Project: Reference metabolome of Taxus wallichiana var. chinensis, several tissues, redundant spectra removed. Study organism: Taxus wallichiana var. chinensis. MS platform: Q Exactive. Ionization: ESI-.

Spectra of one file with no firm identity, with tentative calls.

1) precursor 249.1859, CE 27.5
Major: 249.1861 [C16H25O2- precursor] | Minor: 59.0138 [C2H3O2- (loss of C14H22)] 205.1962 [C15H25- (loss of CO2)] 247.1686 83.0501 [C5H7O- (loss of C11H18O)]
What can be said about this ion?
A weak lead: FA 16:3, C16H26O2, [M-H]-. Estimated probability 0.59.

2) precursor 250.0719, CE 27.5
Major: 164.0718 [C9H10NO2- from *NC(Cc1ccccc1)C(=O)O] 206.0824 [C11H12NO3- (loss of CO2)] | Moderate: 147.0452 [C9H7O2- from *C(Cc1ccccc1)C(=O)O] 91.0553 [C7H7- from *Cc1ccccc1] 58.0298 [C2H4NO- (loss of C10H8O4)] 70.0298 [C3H4NO- (loss of C9H8O4)] | Minor: 72.0091
Identity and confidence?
[M-H]- of C12H13NO5, probably n-carboxyacetyl-d-phenylalanine, O=C(O)CC(=O)NC(Cc1ccccc1)C(=O)O. Class: Carboxylic acids and derivatives. Estimated probability 0.71.
Ranked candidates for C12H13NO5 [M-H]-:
- n-carboxyacetyl-d-phenylalanine, O=C(O)CC(=O)NC(Cc1ccccc1)C(=O)O (71%)
- other (29%)

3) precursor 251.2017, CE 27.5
Major: 251.2018 [C16H27O2- precursor] | Minor: 59.0138 [C2H3O2- (loss of C14H24)] 233.1909 [C16H25O- (loss of H2O)] 74.9565 77.1022
Annotation?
A weak lead: FA 16:2, C16H28O2, [M-H]-. Estimated probability 0.59.

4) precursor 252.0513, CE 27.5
Major: 136.0404 [C7H6NO2- from *NC(=O)c1ccccc1O] | Moderate: 252.0513 [C11H10NO6- precursor] 115.0036 [C4H3O4- from *C(CC(=O)O)C(=O)O] 164.0716 [C9H10NO2- (loss of C2O4)] 93.0346 [C6H5O- from *c1ccccc1O] 208.0614 [C10H10NO4- (loss of CO2)] | Minor: 118.0298 [C7H4NO- (loss of C4H6O5)] 71.0137 [C3H3O2- (loss of C8H7NO4)] 137.0245 [C7H5O3- (loss of C4H5NO3)] 132.0304 [C4H6NO4- from *NC(CC(=O)O)C(=O)O]
What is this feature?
[M-H]- of C11H11NO6, probably N-Salicyloylaspartic acid, O=C(O)CC(NC(=O)c1ccccc1O)C(=O)O. Estimated probability 0.74.
Ranked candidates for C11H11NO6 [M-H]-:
- N-Salicyloylaspartic acid, O=C(O)CC(NC(=O)c1ccccc1O)C(=O)O (74%)
- other (26%)

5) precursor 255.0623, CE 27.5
Major: 125.0356 [C5H5N2O2- (loss of C5H6O4)] | Moderate: 255.0609 [C10H11N2O6- precursor] | Minor: 129.0193 [C5H5O4- (loss of C5H6N2O2)] 78.9590 122.0608 [C7H8NO- (loss of C3H3NO5)] 139.0404 194.9274 59.0138 123.0454
What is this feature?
[M-H]- of C10H12N2O6; a weak lead is Cc1cn(C2CC(O)C(C(=O)O)O2)c(=O)[nH]c1=O or something close to it. Estimated probability 0.50.
Ranked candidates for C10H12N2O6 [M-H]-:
- Cc1cn(C2CC(O)C(C(=O)O)O2)c(=O)[nH]c1=O (36%)
- Cc1cn(C2CC3OOOCC3O2)c(=O)[nH]c1=O (11%)
- Cc1cn(C2OC(CO)=C(O)C2O)c(=O)[nH]c1=O (6%)
- other (47%)

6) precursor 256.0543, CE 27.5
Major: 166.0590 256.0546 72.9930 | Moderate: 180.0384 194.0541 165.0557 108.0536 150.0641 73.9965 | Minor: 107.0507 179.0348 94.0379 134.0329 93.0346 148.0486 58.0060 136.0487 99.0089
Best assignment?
By mass alone: 72.9930 C2HO3-. No confident formula. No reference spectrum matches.

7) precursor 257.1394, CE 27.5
Major: 257.1396 [C13H21O5- precursor] 151.1128 [C10H15O- (loss of C3H6O4)] | Moderate: 214.0272 242.0224 133.1025 [C10H13- (loss of C3H8O5)] 195.1390 [C12H19O2- (loss of CH2O3)] | Minor: 117.0711 [C9H9- (loss of C4H12O5)] 167.1076 [C10H15O2- (loss of C3H6O3)] 73.0294 [C3H5O2- (loss of C10H16O3)] 185.0816 [C9H13O4- (loss of C4H8O)] 169.1230 [C10H17O2- (loss of C3H4O3)] 57.0344 [C3H5O-] 141.0922 [C8H13O2- (loss of C5H8O3)] 217.0142 179.1076 [C11H15O2- (loss of C2H6O3)] 99.0452 [C5H7O2- (loss of C8H14O3)] 239.0903 239.1287 [C13H19O4- (loss of H2O)]
Annotation?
Ion C13H21O5-, likely [M-H]- of C13H22O5; structure open. Estimated probability 0.80.

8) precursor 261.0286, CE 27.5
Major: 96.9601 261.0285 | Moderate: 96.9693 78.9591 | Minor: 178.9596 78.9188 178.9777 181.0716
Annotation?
Tentative formulas, best first: C6H13O9S-, score 0.56. Top candidate: [M-H]- of C6H14O9S. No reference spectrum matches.

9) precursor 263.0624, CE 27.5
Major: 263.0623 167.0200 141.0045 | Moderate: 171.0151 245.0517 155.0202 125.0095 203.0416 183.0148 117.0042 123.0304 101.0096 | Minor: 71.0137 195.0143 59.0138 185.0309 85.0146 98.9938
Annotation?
Precursor loses H2O to 245.0517, C2H4O2 to 203.0416, C6H10O4 to 117.0042, C6H10O5 to 101.0096. By mass alone: 59.0138 C2H3O2-. No confident formula. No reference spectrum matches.

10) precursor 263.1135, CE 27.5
Major: 145.0871 [C7H13O3- (loss of C4H6O4)] | Minor: 99.0816 [C6H11O- (loss of C5H8O6)] 263.1138 [C11H19O7- precursor]
Identity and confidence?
Ion C11H19O7-, likely [M-H]- of C11H20O7; structure open. Estimated probability 0.77.

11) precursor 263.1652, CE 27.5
Major: 263.1652 [C16H23O3- precursor] 71.0502 [C4H7O- (loss of C12H16O2)] | Moderate: 97.0659 [C6H9O- (loss of C10H14O2)] 219.1755 [C15H23O- (loss of CO2)] 59.0137 [C2H3O2-] | Minor: 191.1080 [C12H15O2- (loss of C4H8O)] 123.0816 [C8H11O- (loss of C8H12O2)] 207.1394 [C13H19O2- (loss of C3H4O)] 135.1181 [C10H15- (loss of C6H8O3)] 179.1071
What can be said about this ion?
A weak lead: FA 16:4;O, C16H24O3, [M-H]-. Estimated probability 0.76.

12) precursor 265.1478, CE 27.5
Major: 265.1479 [C12H25O4S- precursor] 96.9601 [HO4S- (loss of C12H24)]
Annotation?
Likely Dodecyl sulfate, CCCCCCCCCCCCOS(=O)(=O)O or a close isomer (C12H26O4S, [M-H]-). Estimated probability 0.79.
Ranked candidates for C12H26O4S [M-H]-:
- Dodecyl sulfate, CCCCCCCCCCCCOS(=O)(=O)O (79%)
- other (21%)

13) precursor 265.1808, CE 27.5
Major: 265.1807 [C16H25O3- precursor] 113.0972 [C7H13O- (loss of C9H12O2)] | Moderate: 139.1129 [C9H15O- (loss of C7H10O2)] 221.1908 [C15H25O- (loss of CO2)] 247.1698 [C16H23O2- (loss of H2O)] 96.9601 143.0711 [C7H11O3- (loss of C9H14)] | Minor: 97.0658 [C6H9O- (loss of C10H16O2)] 57.0344 [C3H5O-] 59.0137 [C2H3O2-] 121.1017 [C9H13- (loss of C7H12O3)] 167.1077 [C10H15O2- (loss of C6H10O)] 78.9590 149.0964 [C10H13O- (loss of C6H12O2)] 155.0718 [C8H11O3- (loss of C8H14)] 111.0810 [C7H11O- (loss of C9H14O2)] 155.1072 [C9H15O2- (loss of C7H10O)] 163.1130 [C11H15O- (loss of C5H10O2)]
Annotation?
A weak lead: FA 16:3;O, C16H26O3, [M-H]-. Estimated probability 0.64.

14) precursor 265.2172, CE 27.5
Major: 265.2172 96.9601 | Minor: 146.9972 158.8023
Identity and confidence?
Ion formula probably C17H29O2-.

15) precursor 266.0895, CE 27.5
Major: 134.0473 [C5H4N5- deprotonated adenine] | Minor: 266.0897 [C10H12N5O4- precursor]
Annotation?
[M-H]- of C10H13N5O4, probably Adenosine, Nc1ncnc2c1ncn2C1OC(CO)C(O)C1O. Estimated probability 0.78.
Ranked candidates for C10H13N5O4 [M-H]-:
- Adenosine, Nc1ncnc2c1ncn2C1OC(CO)C(O)C1O (78%)
- other (22%)

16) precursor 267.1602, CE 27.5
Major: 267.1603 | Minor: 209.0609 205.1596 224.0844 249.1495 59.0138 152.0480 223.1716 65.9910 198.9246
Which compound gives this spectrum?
Ion formula C15H23O4-; adduct and structure open.

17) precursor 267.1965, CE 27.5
Major: 267.1964 [C16H27O3- precursor] | Moderate: 223.1708 [C14H23O2- (loss of C2H4O)] | Minor: 59.0138 [C2H3O2-] 122.0324 223.2068 [C15H27O- (loss of CO2)] 121.0290 [C7H5O2- (loss of C9H22O)] 101.1033
Best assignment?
Ion C16H27O3-, likely [M-H]- of C16H28O3; structure open. Estimated probability 0.86.

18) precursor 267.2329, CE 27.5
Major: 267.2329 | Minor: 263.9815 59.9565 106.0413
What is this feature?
Ion formula C17H31O2-; adduct and structure open.

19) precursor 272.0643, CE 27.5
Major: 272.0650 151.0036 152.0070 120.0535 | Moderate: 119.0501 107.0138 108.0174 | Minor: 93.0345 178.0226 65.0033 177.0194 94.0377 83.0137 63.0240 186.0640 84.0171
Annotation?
By mass alone: 93.0345 C6H5O-, 83.0137 C4H3O2-. Often a marker: 93.0345 (phenolate); isomers are possible. No confident formula. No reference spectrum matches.

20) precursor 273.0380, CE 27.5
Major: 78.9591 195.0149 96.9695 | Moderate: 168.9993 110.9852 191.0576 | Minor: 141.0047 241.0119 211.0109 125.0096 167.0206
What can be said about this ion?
Precursor loses C6H10O5 to 110.9852. Tentative formulas, best first: C7H14O9P-, score 0.90. Assuming C7H14O9P-: peaks explained: 241.0119 C6H10O8P-, 125.0096 C2H5O6-, 110.9852 CH4O4P-, 96.9695 H2O4P-, 78.9591 O3P-. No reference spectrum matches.

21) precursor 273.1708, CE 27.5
Major: 101.0244 [C4H5O3- (loss of C10H20O2)] 273.1711 [C14H25O5- precursor] 237.1499 [C14H21O3- (loss of 2 H2O)] 99.0452 [C5H7O2- (loss of C9H18O3)] | Moderate: 255.1599 [C14H23O4- (loss of H2O)] 59.0138 [C2H3O2-] 115.0400 [C5H7O3- (loss of C9H18O2)] 153.1280 [C10H17O- (loss of C4H8O4)] 131.0347 [C5H7O4- (loss of C9H18O)] 81.0346 [C5H5O- (loss of C9H20O4)] 175.1490 [C13H19- (loss of CH6O5)] 193.1601 [C13H21O- (loss of CH4O4)] | Minor: 181.1235 [C11H17O2- (loss of C3H8O3)] 163.1123 [C11H15O- (loss of C3H10O4)] 209.1551 [C13H21O2- (loss of CH2O2 + H2O)] 97.0293 [C5H5O2- (loss of C9H20O3)] 219.1398 83.0139
What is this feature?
A weak lead: FA 14:1;O3, C14H26O5, [M-H]-. Estimated probability 0.59.

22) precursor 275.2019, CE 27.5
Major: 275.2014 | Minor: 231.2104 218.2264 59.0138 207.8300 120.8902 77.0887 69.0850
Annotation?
Ion formula probably C18H27O2-.

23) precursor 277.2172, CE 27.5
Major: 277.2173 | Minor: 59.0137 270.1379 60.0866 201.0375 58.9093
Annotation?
Ion formula C18H29O2-; adduct and structure open.

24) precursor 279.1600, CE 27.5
Major: 177.0194 150.0323 [C8H6O3-•] 151.0400 [C8H7O3- (loss of C8H16O)] 195.0300 217.1597 [C15H21O- (loss of CH2O3)] | Moderate: 153.0194 [C7H5O4- (loss of C9H18)] 149.0242 [C8H5O3- (loss of C8H18O)] 59.0139 [C2H3O2-] 261.1490 [C16H21O3- (loss of H2O)] 163.1128 [C11H15O- (loss of C5H8O3)] 97.0657 [C6H9O- (loss of C10H14O3)] 72.9931 [C2HO3-] 97.0293 [C5H5O2- (loss of C11H18O2)] 135.0816 [C9H11O- (loss of C7H12O3)] | Minor: 194.0219 139.0760 [C8H11O2- (loss of C8H12O2)] 83.0504 [C5H7O- (loss of C11H16O3)] 137.0973 [C9H13O- (loss of C7H10O3)]
Identity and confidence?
Ion formula C16H23O4-; adduct and structure open. Estimated probability 0.98.

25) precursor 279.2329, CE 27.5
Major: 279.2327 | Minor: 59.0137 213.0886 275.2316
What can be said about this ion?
Ion formula C18H31O2-; adduct and structure open.
